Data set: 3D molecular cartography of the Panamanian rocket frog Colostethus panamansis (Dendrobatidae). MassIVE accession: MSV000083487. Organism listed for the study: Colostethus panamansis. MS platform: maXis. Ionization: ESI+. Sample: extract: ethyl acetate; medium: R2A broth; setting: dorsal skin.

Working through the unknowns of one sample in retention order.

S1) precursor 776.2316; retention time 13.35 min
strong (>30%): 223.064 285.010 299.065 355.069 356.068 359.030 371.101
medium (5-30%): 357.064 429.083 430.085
Reads as siloxane background ion. Estimated probability 0.95.

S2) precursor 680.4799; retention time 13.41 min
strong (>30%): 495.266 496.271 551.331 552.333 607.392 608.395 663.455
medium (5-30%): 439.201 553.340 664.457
[M+NH4]+ of C42H63O4P, probably Tris(2,4-di-tert-butylphenyl)phosphate, CC(C)(C)c1ccc(OP(=O)(Oc2ccc(C(C)(C)C)cc2C(C)(C)C)Oc2ccc(C(C)(C)C)cc2C(C)(C)C)c(C(C)(C)C)c1. Class: Organic phosphoric acids and derivatives. Estimated probability 0.74.
Chance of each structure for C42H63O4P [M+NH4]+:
- Tris(2,4-di-tert-butylphenyl)phosphate, CC(C)(C)c1ccc(OP(=O)(Oc2ccc(C(C)(C)C)cc2C(C)(C)C)Oc2ccc(C(C)(C)C)cc2C(C)(C)C)c(C(C)(C)C)c1 (0.74)
- something else (0.26)
Peaks:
- m/z 663.455 C42H64O4P+ loss of NH3
- m/z 607.392 C38H56O4P+ loss of C4H11N
- m/z 553.340 C34H50O4P+
- m/z 551.331 C34H48O4P+
- m/z 495.266 C30H40O4P+
- m/z 439.201 C26H32O4P+

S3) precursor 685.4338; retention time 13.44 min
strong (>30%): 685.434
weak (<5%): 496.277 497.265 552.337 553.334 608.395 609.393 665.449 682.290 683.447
Best ion formula, uncertain: C42H63NaO4P+. This ion alone may not settle the call.

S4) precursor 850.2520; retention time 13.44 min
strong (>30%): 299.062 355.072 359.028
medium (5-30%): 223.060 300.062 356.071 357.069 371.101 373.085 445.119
Reads as siloxane background ion. Estimated probability 0.95.

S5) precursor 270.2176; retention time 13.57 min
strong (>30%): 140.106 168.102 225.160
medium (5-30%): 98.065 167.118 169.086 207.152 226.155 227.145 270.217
Best ion formula, uncertain: C14H28N3O2+. Estimated probability 0.86.
Peaks:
- m/z 270.217 C14H28N3O2+ precursor
- m/z 226.155 C11H20N3O2+ loss of C3H8
- m/z 225.160 C12H21N2O2+ loss of C2H7N
- m/z 207.152 C12H19N2O+ loss of C2H9NO
- m/z 168.102 C9H14NO2+
- m/z 167.118 C9H15N2O+
- m/z 140.106 C8H14NO+

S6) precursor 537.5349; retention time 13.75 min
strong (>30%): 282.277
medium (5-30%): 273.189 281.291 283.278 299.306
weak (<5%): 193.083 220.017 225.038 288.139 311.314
Ion C34H69N2O2+, likely [M+H]+ of C34H68N2O2; structure open. Estimated probability 0.83.
Chance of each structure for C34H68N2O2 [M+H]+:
- N-[2-(hexadecanoylamino)ethyl]hexadecanamide, CCCCCCCCCCCCCCCC(=O)NCCNC(=O)CCCCCCCCCCCCCCC (0.51)
- something else (0.49)
Peaks:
- m/z 299.306 C18H39N2O+
- m/z 283.278 C17H35N2O+
- m/z 282.277 C18H36NO+

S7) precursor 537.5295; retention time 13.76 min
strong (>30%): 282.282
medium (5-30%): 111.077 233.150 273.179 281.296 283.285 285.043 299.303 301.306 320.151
[M+H]+ of C34H68N2O2; a weak lead is N-[2-(hexadecanoylamino)ethyl]hexadecanamide, CCCCCCCCCCCCCCCC(=O)NCCNC(=O)CCCCCCCCCCCCCCC or something close to it. This scan alone may not settle the call. Estimated probability 0.63.
Chance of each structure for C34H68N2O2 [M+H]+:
- N-[2-(hexadecanoylamino)ethyl]hexadecanamide, CCCCCCCCCCCCCCCC(=O)NCCNC(=O)CCCCCCCCCCCCCCC (0.63)
- something else (0.37)
Peaks:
- m/z 299.303 C18H39N2O+
- m/z 282.282 C18H36NO+
- m/z 281.296 C18H37N2+

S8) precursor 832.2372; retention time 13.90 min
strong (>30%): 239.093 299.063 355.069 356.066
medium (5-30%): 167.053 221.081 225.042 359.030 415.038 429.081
Reads as siloxane background ion. Estimated probability 0.95.

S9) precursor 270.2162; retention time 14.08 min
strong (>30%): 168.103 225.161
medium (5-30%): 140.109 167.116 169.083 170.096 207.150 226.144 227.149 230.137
Best ion formula, uncertain: C14H28N3O2+. Estimated probability 0.86.
Peaks:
- m/z 225.161 C12H21N2O2+ loss of C2H7N
- m/z 207.150 C12H19N2O+ loss of C2H9NO
- m/z 168.103 C9H14NO2+
- m/z 167.116 C9H15N2O+
- m/z 140.109 C8H14NO+

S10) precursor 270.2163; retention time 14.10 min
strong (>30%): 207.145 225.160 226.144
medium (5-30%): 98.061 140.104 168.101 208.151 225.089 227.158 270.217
Best ion formula, uncertain: C14H28N3O2+. This scan alone may not settle the call.

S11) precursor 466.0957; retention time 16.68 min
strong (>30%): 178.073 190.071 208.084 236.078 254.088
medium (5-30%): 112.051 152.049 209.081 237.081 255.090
Ion C14H21N5O11P+, likely [M+H]+ of C14H20N5O11P; structure open. Class: Purine nucleotides. Estimated probability 0.83.
Chance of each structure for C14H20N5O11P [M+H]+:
- O=C(O)C(CCO)Nc1nc2c(ncn2C2OC(COP(=O)(O)O)C(O)C2O)c(=O)[nH]1 (0.20)
- CC(Nc1nc2c(ncn2C2OC(COP(=O)(O)O)C(O)C2O)c(=O)[nH]1)C(O)C(=O)O (in silico) (0.07)
- something else (0.73)

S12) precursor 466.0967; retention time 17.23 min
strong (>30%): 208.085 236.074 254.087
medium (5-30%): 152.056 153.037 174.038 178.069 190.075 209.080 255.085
Ion C14H21N5O11P+, likely [M+H]+ of C14H20N5O11P; structure open. Class: Purine nucleotides. Estimated probability 0.84.
Chance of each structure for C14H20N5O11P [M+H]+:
- O=C(O)C(CCO)Nc1nc2c(ncn2C2OC(COP(=O)(O)O)C(O)C2O)c(=O)[nH]1 (0.20)
- CC(Nc1nc2c(ncn2C2OC(COP(=O)(O)O)C(O)C2O)c(=O)[nH]1)C(O)C(=O)O (in silico) (0.07)
- something else (0.73)

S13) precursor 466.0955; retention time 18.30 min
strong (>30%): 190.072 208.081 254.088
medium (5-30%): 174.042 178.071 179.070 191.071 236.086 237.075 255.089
Ion C14H21N5O11P+, likely [M+H]+ of C14H20N5O11P; structure open. Class: Purine nucleotides. This scan alone may not settle the call. Estimated probability 0.80.
Chance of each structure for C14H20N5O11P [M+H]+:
- O=C(O)C(CCO)Nc1nc2c(ncn2C2OC(COP(=O)(O)O)C(O)C2O)c(=O)[nH]1 (0.14)
- CC(Nc1nc2c(ncn2C2OC(COP(=O)(O)O)C(O)C2O)c(=O)[nH]1)C(O)C(=O)O (in silico) (0.05)
- something else (0.81)

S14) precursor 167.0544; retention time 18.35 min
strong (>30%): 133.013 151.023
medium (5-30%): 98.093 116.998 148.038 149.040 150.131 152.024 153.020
Ion C5H11O6+, likely [M+H]+ of C5H10O6; structure open. This scan alone may not settle the call. Estimated probability 0.72.
Peaks:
- m/z 151.023 C4H7O6+ loss of CH4
- m/z 133.013 C4H5O5+ loss of CH6O

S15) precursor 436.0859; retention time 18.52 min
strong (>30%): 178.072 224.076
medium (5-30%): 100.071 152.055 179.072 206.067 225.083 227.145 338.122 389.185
Likely CC(Nc1nc2c(ncn2C2OC(COP(=O)(O)O)C(O)C2O)c(=O)[nH]1)C(=O)O or a close isomer (C13H18N5O10P, [M+H]+). Class: Purine nucleotides. Estimated probability 0.75.
Chance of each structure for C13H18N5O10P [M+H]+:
- CC(Nc1nc2c(ncn2C2OC(COP(=O)(O)O)C(O)C2O)c(=O)[nH]1)C(=O)O (0.43)
- CC(Nc1nc2c(ncn2C2OC(COP(=O)(O)O)C(O)C2O)c(=O)[nH]1)OC=O (0.08)
- O=C(O)CCNc1nc2c(ncn2C2OC(COP(=O)(O)O)C(O)C2O)c(=O)[nH]1 (0.07)
- CC(O)C(=O)Nc1nc2c(ncn2C2OC(COP(=O)(O)O)C(O)C2O)c(=O)[nH]1 (0.07)
- CC(=O)C(O)Nc1nc2c(ncn2C2OC(COP(=O)(O)O)C(O)C2O)c(=O)[nH]1 (0.06)
- something else (0.29)
Peaks:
- m/z 225.083 C5H13N4O6+

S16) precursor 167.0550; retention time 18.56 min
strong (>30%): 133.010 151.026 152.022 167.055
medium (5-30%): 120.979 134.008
Best ion formula, uncertain: C5H11O6+. This scan alone may not settle the call. Some main peaks are unassigned, so the spectrum may be mixed.

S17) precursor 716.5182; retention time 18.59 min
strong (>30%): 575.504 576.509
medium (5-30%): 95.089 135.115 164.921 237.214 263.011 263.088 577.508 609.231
Probably PE 34:2, C39H74NO8P, as [M+H]+. Estimated probability 0.79.
Peaks:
- m/z 575.504 C37H67O4+

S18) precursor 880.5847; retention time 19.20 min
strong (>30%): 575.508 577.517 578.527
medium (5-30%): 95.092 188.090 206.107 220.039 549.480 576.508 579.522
Best ion formula, uncertain: C45H87NO13P+. Estimated probability 0.61.
Peaks:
- m/z 578.527 C33H73NO4P+
- m/z 576.508 C33H71NO4P+
- m/z 575.508 C37H67O4+
- m/z 188.090 C8H14NO4+

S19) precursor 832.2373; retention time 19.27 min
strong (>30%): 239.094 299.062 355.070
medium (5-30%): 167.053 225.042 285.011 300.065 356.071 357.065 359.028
Reads as siloxane background ion. Estimated probability 0.95.

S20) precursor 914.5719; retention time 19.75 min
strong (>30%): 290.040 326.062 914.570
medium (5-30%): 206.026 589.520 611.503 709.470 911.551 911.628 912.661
Best ion formula, uncertain: C46H86NNaO13P+. This ion alone may not settle the call. Estimated probability 0.63.

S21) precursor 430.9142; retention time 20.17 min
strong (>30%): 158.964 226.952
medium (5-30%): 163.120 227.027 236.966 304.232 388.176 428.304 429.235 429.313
Reads as inorganic or metal-containing ion. This scan alone may not settle the call. Estimated probability 0.74.

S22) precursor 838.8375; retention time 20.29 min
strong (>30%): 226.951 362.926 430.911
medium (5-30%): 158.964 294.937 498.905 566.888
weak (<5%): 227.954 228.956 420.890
Probably not a sample metabolite as such: salt cluster ion, C9H8O17F12P2Na7+. Estimated probability 0.76.

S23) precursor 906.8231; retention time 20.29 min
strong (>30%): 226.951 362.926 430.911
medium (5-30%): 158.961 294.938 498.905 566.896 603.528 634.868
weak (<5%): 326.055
Probably not a sample metabolite as such: salt cluster ion, C13H13O26Na14+. Estimated probability 0.90.

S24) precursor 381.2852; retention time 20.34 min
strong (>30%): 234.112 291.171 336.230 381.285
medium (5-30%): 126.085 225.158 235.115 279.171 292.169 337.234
Ion C20H37N4O3+, likely [M+H]+ of C20H36N4O3; structure open.

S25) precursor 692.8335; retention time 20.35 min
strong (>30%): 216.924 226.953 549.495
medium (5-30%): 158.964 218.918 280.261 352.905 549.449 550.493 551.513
Reads as inorganic or metal-containing ion. This scan alone may not settle the call. Estimated probability 0.73.

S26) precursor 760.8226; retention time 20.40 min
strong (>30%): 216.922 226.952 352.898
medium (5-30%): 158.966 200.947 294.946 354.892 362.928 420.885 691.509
Probably not a sample metabolite as such: salt cluster ion, C10H10O20ClNa12+. Estimated probability 0.61.

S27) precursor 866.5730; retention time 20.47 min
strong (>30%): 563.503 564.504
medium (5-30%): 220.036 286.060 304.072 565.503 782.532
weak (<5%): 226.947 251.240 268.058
Best ion formula, uncertain: C44H85NO13P+. Estimated probability 0.66.
Peaks:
- m/z 782.532 C43H77NO9P+ loss of CH8O4
- m/z 563.503 C36H67O4+
- m/z 304.072 C15H15NO4P+
- m/z 220.036 C7H11NO5P+
